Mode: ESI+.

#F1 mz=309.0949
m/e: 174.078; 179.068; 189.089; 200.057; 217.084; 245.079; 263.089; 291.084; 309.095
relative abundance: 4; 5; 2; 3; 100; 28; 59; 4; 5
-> Neutral losses: CH2O2 to 263.089, CH2O2 + H2O to 245.079. Ranked ion formulas (unconfirmed): C13H18NaO7+, score 0.62. If right, neutral C13H18O7, [M+Na]+. Under C13H18NaO7+: fragment formulas: 291.084 C13H16NaO6+, 263.089 C12H16NaO5+, 245.079 C12H14NaO4+, 217.084 C11H14NaO3+, 179.068 C8H12NaO3+. It comes off at 1.2 min.

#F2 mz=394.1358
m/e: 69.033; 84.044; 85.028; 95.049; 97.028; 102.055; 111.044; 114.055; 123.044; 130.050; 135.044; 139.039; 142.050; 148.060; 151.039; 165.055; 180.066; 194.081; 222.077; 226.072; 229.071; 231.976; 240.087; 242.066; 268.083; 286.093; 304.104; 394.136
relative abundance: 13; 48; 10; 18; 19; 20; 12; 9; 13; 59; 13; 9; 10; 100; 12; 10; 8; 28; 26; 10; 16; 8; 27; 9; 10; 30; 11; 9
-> Fragments with one fitting formula: 142.050 C6H8NO3+, 139.039 C7H7O3+, 130.050 C5H8NO3+, 123.044 C7H7O2+, 114.055 C5H8NO2+, 111.044 C6H7O2+, 102.055 C4H8NO2+, 97.028 C5H5O2+, 95.049 C6H7O+, 85.028 C4H5O2+, 84.044 C4H6NO+, 69.033 C4H5O+. It comes off at 1.2 min.

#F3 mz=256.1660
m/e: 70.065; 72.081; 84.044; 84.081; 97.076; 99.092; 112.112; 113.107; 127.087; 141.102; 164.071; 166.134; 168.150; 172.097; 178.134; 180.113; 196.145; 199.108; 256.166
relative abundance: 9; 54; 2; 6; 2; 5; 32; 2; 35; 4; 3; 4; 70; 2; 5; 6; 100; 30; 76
assignment: C4H8N+; C4H10N+; -; C5H10N+; -; C5H11N2+; C7H14N+; -; C6H11N2O+; -; -; C9H16N3+ (loss of C3H6O3); C9H18N3+ (loss of C3H4O3); -; C10H16N3+ (loss of C2H6O3); C9H14N3O+ (loss of C3H8O2); C10H18N3O+ (loss of C2H4O2); C9H15N2O3+ (loss of C3H7N); C12H22N3O3+ (precursor)
-> Likely formula C12H21N3O3 ([M+H]+, ion C12H22N3O3+). Estimated probability 0.72. It comes off at 1.2 min.

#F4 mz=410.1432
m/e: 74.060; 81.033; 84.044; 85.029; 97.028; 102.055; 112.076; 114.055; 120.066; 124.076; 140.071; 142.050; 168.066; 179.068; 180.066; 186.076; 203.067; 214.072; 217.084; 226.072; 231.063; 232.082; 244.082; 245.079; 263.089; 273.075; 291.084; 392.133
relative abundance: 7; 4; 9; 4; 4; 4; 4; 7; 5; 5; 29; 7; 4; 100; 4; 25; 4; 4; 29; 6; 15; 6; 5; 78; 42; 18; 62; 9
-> Fragments with one fitting formula: 142.050 C6H8NO3+, 140.071 C7H10NO2+, 124.076 C7H10NO+, 120.066 C4H10NO3+, 114.055 C5H8NO2+, 84.044 C4H6NO+, 74.060 C3H8NO+. Ranked ion formulas (unconfirmed): C17H25NNaO9+, score 0.31. It comes off at 1.2 min.

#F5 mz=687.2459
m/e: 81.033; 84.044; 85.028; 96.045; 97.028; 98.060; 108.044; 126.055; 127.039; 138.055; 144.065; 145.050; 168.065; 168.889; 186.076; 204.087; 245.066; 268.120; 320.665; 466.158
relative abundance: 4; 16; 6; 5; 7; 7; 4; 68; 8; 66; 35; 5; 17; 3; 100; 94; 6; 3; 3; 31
assignment: -; C4H6NO+; C4H5O2+; C5H6NO+; C5H5O2+; C5H8NO+; C6H6NO+; C6H8NO2+; C6H7O3+; C7H8NO2+; C6H10NO3+; C6H9O4+; C8H10NO3+; -; C8H12NO4+; C8H14NO5+; C10H13O7+; -; -; C18H28NO13+
-> Likely formula C26H42N2O19 ([M+H]+, ion C26H43N2O19+). Likely class: Organooxygen compounds. Estimated probability 0.76. It comes off at 1.2 min.

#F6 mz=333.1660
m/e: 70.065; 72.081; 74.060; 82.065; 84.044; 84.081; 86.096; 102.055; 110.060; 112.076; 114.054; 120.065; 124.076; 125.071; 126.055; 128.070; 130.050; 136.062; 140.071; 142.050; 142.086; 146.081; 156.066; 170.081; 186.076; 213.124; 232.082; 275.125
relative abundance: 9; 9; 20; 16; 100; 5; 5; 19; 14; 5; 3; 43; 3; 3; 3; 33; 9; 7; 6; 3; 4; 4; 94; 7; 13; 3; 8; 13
assignment: C4H8N+; C4H10N+; C3H8NO+; C5H8N+; C4H6NO+; C5H10N+; C5H12N+; C4H8NO2+; C6H8NO+; C6H10NO+; -; C4H10NO3+; -; -; -; C6H10NO2+; C5H8NO3+; -; C7H10NO2+; -; -; C6H12NO3+; C7H10NO3+; C8H12NO3+; C8H12NO4+; -; C9H14NO6+; C11H19N2O6+ (loss of C3H6O)
-> Likely formula C14H24N2O7 ([M+H]+, ion C14H25N2O7+). Likely class: Carboxylic acids and derivatives. Estimated probability 0.81. It comes off at 1.2 min.

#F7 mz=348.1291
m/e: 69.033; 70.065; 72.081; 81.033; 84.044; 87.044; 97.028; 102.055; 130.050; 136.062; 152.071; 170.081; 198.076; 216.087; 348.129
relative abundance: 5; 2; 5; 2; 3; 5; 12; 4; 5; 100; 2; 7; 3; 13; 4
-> Tentative composition C14H22NO9+. Another ion of the same compound would help confirm this. It comes off at 1.2 min.

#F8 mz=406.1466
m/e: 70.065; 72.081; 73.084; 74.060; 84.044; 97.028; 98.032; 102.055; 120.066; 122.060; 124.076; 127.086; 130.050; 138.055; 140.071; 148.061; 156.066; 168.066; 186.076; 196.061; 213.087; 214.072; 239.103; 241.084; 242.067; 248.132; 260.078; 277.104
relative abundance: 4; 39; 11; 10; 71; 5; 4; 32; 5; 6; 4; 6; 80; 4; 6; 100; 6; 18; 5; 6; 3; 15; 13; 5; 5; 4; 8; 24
assignment: C4H8N+; C4H10N+; -; C3H8NO+; C4H6NO+; C5H5O2+; -; C4H8NO2+; C4H10NO3+; C7H8NO+; -; C6H11N2O+; C5H8NO3+; -; C7H10NO2+; C5H10NO4+; C7H10NO3+; C8H10NO3+; C8H12NO4+; C9H10NO4+; -; C9H12NO5+; C11H15N2O4+; -; -; -; C10H14NO7+; C13H15N3O4+•
-> [M+H]+ of C15H23N3O10; a weak lead is H-gamma-Glu-gamma-Glu-Glu-OH, NC(CCC(=O)NC(CCC(=O)NC(CCC(=O)O)C(=O)O)C(=O)O)C(=O)O or something close to it. Estimated probability 0.52. It comes off at 1.2 min.
Candidates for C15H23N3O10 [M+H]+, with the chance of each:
- H-gamma-Glu-gamma-Glu-Glu-OH, NC(CCC(=O)NC(CCC(=O)NC(CCC(=O)O)C(=O)O)C(=O)O)C(=O)O 0.32
- H-Glu-Glu-Glu-OH, NC(CCC(=O)O)C(=O)NC(CCC(=O)O)C(=O)NC(CCC(=O)O)C(=O)O 0.06
- NC(CCC(=O)NC(CCC(=O)O)C(=O)NC(CCC(=O)O)C(=O)O)C(=O)O 0.05
- NC(CCC(=O)O)C(=O)NC(CCC(=O)NC(CCC(=O)O)C(=O)O)C(=O)O 0.03
- not listed 0.54

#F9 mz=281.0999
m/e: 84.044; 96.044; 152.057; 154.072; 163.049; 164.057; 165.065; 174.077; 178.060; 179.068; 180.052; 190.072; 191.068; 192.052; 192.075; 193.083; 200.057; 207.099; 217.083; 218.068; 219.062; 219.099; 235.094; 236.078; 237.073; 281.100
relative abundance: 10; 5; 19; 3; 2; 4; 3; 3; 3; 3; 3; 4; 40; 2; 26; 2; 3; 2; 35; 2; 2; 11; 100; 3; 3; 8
assignment: C4H6NO+; C5H6NO+; C5H6N5O+; -; -; -; -; -; -; -; -; -; C7H7N6O+ (loss of C3H6O3); -; C7H8N6O+•; -; -; -; C9H9N6O+ (loss of CH2O2 + H2O); -; -; C9H11N6O+ (loss of CH2O3); C9H11N6O2+ (loss of CH2O2); -; -; C10H13N6O4+ (precursor)
-> Likely formula C10H12N6O4 ([M+H]+, ion C10H13N6O4+). Estimated probability 0.79. It comes off at 1.2 min.

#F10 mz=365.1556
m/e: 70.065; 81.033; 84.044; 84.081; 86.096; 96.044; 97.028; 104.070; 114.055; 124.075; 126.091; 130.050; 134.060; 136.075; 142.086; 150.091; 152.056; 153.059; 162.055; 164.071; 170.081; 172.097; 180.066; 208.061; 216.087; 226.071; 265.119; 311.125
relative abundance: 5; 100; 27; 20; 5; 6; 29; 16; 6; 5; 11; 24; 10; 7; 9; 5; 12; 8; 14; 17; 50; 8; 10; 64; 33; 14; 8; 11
assignment: C4H8N+; C5H5O+; C4H6NO+; C5H10N+; C5H12N+; C5H6NO+; C5H5O2+; C4H10NO2+; C5H8NO2+; C7H10NO+; C7H12NO+; C5H8NO3+; C8H8NO+; C8H10NO+; C7H12NO2+; C9H12NO+; -; -; C9H8NO2+; C9H10NO2+; C8H12NO3+; C8H14NO3+; C9H10NO3+; -; C9H14NO5+; -; C13H17N2O4+; C14H19N2O6+ (loss of 3 H2O)
-> Likely formula C14H24N2O9 ([M+H]+, ion C14H25N2O9+). Estimated probability 0.79. It comes off at 1.3 min.

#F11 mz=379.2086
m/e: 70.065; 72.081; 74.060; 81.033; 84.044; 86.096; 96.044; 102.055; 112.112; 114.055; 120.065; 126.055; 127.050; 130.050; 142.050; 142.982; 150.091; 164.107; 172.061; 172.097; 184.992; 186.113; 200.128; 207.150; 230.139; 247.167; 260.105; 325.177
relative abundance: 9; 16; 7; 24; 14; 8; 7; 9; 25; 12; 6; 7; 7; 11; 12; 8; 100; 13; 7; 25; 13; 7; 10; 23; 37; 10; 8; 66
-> Neutral losses: 3 H2O to 325.177. Fragments with one fitting formula: 172.097 C8H14NO3+, 164.107 C10H14NO+, 150.091 C9H12NO+, 142.050 C6H8NO3+, 130.050 C5H8NO3+, 127.050 C5H7N2O2+, 126.055 C6H8NO2+, 120.065 C4H10NO3+, 114.055 C5H8NO2+, 112.112 C7H14N+, 102.055 C4H8NO2+, 96.044 C5H6NO+, 86.096 C5H12N+, 84.044 C4H6NO+, 81.033 C5H5O+, 74.060 C3H8NO+, 72.081 C4H10N+, 70.065 C4H8N+. It comes off at 1.3 min.

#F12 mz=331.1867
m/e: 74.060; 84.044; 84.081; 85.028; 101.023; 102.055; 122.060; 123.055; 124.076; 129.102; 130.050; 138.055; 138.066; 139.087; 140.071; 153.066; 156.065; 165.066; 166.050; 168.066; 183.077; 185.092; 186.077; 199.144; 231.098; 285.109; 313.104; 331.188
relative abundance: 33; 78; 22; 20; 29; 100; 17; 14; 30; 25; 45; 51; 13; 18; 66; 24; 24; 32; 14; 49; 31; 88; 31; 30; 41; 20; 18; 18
assignment: C3H8NO+; C4H6NO+; C5H10N+; C4H5O2+; C4H5O3+; C4H8NO2+; C7H8NO+; C6H7N2O+; C7H10NO+; C6H13N2O+; C5H8NO3+; C7H8NO2+; -; C7H11N2O+; C7H10NO2+; C7H9N2O2+; C7H10NO3+; C8H9N2O2+; C8H8NO3+; C8H10NO3+; C8H11N2O3+; C8H13N2O3+; C8H12NO4+; C10H19N2O2+; C9H15N2O5+; -; -; C15H27N2O6+ (precursor)
-> Tentative composition C15H27N2O6+. Estimated probability 0.80. It comes off at 1.3 min.

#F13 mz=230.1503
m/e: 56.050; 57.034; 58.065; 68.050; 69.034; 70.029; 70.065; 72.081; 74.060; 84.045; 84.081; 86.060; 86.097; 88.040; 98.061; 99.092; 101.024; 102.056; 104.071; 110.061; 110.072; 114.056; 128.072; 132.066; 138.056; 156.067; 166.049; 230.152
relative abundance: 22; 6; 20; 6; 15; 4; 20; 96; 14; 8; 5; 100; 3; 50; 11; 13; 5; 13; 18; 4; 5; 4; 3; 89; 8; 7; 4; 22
assignment: C3H6N+; C3H5O+; C3H8N+; C4H6N+; C4H5O+; -; C4H8N+; C4H10N+; C3H8NO+; C4H6NO+; C5H10N+; C4H8NO+; -; C3H6NO2+; C5H8NO+; C5H11N2+; C4H5O3+; C4H8NO2+; C4H10NO2+; C6H8NO+; C5H8N3+; -; -; C5H10NO3+ (loss of C5H10N2); -; -; -; C10H20N3O3+ (precursor)
-> Likely formula C10H19N3O3 ([M+H]+, ion C10H20N3O3+). Likely class: Carboxylic acids and derivatives. Estimated probability 0.79. It comes off at 1.3 min.

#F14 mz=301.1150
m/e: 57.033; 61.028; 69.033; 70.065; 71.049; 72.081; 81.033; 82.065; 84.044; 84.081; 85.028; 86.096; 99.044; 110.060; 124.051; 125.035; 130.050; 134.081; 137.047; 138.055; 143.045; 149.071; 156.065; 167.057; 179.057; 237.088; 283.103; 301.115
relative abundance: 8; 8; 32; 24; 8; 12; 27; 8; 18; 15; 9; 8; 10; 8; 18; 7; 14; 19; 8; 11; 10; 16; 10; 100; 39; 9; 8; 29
assignment: C3H5O+; C2H5O2+; C4H5O+; C4H8N+; C4H7O+; C4H10N+; C5H5O+; C5H8N+; C4H6NO+; C5H10N+; C4H5O2+; C5H12N+; C5H7O2+; C6H8NO+; C5H6N3O+; C5H5N2O2+; C5H8NO3+; C5H12NO3+; -; C7H8NO2+; C5H7N2O3+; C8H9N2O+; C7H10NO3+; C6H7N4O2+; C7H7N4O2+; -; C11H15N4O5+ (loss of H2O); C11H17N4O6+ (precursor)
-> Tentative composition C11H17N4O6+. Estimated probability 0.84. It comes off at 1.3 min.

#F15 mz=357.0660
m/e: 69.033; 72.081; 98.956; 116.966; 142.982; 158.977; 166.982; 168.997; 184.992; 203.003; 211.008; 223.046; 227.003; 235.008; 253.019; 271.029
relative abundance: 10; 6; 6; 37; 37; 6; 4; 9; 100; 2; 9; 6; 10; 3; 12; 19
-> Fragments with one fitting formula: 72.081 C4H10N+, 69.033 C4H5O+. It comes off at 1.3 min.

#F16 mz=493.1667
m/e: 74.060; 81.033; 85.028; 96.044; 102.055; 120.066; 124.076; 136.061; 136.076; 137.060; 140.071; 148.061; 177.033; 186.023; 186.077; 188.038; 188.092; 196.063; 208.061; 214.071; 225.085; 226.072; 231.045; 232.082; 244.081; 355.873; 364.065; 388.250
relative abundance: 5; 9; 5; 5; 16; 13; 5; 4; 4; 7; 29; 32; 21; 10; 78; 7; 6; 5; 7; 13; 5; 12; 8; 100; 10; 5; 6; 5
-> Fragments with one fitting formula: 140.071 C7H10NO2+, 124.076 C7H10NO+, 120.066 C4H10NO3+, 102.055 C4H8NO2+, 81.033 C5H5O+. It comes off at 1.3 min.

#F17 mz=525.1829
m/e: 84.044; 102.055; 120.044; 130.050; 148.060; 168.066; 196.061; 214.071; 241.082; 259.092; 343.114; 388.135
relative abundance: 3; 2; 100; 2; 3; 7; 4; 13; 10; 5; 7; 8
assignment: -; -; C7H6NO+; -; -; C8H10NO3+; -; C9H12NO5+; C10H13N2O5+; C10H15N2O6+; C14H19N2O8+; C15H22N3O9+
-> [M+H]+ of C22H28N4O11, probably Nc1ccc(C(=O)NC(CCC(=O)NC(CCC(=O)NC(CCC(=O)O)C(=O)O)C(=O)O)C(=O)O)cc1. Likely class: Carboxylic acids and derivatives. Estimated probability 0.70. It comes off at 1.3 min.
Candidates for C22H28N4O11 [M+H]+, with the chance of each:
- Nc1ccc(C(=O)NC(CCC(=O)NC(CCC(=O)NC(CCC(=O)O)C(=O)O)C(=O)O)C(=O)O)cc1 0.70
- not listed 0.30

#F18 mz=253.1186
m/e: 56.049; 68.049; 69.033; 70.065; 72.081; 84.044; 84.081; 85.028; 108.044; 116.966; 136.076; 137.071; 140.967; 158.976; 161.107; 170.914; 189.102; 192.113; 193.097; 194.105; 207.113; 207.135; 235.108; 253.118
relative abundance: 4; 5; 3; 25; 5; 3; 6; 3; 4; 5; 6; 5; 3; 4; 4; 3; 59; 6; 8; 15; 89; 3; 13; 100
assignment: -; C4H6N+; -; C4H8N+; C4H10N+; -; C5H10N+; -; C6H6NO+; -; C8H10NO+; C7H9N2O+; -; -; C10H13N2+ (loss of C2H4O4); -; C11H13N2O+ (loss of CH2O2 + H2O); -; C10H13N2O2+ (loss of C2H4O2); C10H14N2O2+•; C11H15N2O2+ (loss of CH2O2); -; C12H15N2O3+ (loss of H2O); C12H17N2O4+ (precursor)
-> Tentatively 3-ethyl-2,5-pyrazinedipropanoic acid, CCc1nc(CCC(=O)O)cnc1CCC(=O)O (C12H16N2O4, [M+H]+). Estimated probability 0.64. It comes off at 1.3 min.
Candidates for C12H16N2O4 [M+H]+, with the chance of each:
- 3-ethyl-2,5-pyrazinedipropanoic acid, CCc1nc(CCC(=O)O)cnc1CCC(=O)O 0.64
- Cc1nc(CCC(=O)O)c(C)nc1CCC(=O)O 0.08
- not listed 0.28

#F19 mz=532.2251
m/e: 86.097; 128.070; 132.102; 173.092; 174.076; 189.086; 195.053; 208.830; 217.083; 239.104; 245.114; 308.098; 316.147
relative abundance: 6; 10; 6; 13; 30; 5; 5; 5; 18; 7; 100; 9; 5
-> Fragments with one fitting formula: 173.092 C7H13N2O3+, 86.097 C5H12N+. It comes off at 1.3 min.

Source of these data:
Species: Burkholderia
MS platform: Orbitrap ID-X
Method: Orbitrap ID-X LC-MS/MS
Medium: M20
Extract: methanol pellet extraction
Study: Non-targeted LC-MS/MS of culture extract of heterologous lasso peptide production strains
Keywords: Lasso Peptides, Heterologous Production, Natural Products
